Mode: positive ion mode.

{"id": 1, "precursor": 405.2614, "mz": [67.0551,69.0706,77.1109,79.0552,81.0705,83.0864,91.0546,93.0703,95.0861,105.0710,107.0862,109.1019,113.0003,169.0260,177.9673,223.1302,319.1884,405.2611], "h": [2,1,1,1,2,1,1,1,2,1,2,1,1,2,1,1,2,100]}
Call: C22H38NaO5+; most likely C22H38O5 as [M+Na]+. No structure assigned. Energy setting: 27.5.
Fragment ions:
m/z 405.2611 C22H38NaO5+ (precursor)
m/z 319.1884 C17H28NaO4+ loss of C5H10O
m/z 223.1302 C11H20NaO3+ loss of C11H18O2
m/z 109.1019 C8H13+
m/z 107.0862 C8H11+
m/z 105.0710 C8H9+
m/z 95.0861 C7H11+
m/z 93.0703 C7H9+
m/z 91.0546 C7H7+
m/z 83.0864 C6H11+
m/z 81.0705 C6H9+
m/z 79.0552 C6H7+
m/z 69.0706 C5H9+
m/z 67.0551 C5H7+
Candidates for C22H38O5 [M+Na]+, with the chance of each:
CCCC1OC1C(OC(C1OC1CCC)C1OC1CCC)C1OC1CCC (20%)
9-(oxiran-2-yl)nonanoyl 9-(oxiran-2-yl)nonanoate, O=C(CCCCCCCCC1CO1)OC(=O)CCCCCCCCC1CO1 (8%)
not listed (72%)

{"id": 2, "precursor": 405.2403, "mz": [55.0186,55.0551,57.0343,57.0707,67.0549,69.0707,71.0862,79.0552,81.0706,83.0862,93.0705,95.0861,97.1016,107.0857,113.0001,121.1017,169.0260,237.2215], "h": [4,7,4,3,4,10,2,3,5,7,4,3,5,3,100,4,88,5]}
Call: Small ions: 83.0862 C6H11+. Formula candidates: C20H38O6P+, score 0.46. Energy setting: 27.5.

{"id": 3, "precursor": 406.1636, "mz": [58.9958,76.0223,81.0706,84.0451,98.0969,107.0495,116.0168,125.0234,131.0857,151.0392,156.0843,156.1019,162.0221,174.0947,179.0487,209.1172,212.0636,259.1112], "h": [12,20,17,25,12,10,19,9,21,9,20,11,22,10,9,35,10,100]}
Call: Small ions: 156.1019 C8H14NO2+, 131.0857 C10H11+, 125.0234 C6H5O3+, 107.0495 C7H7O+, 98.0969 C6H12N+, 84.0451 C4H6NO+. Energy setting: 27.5.
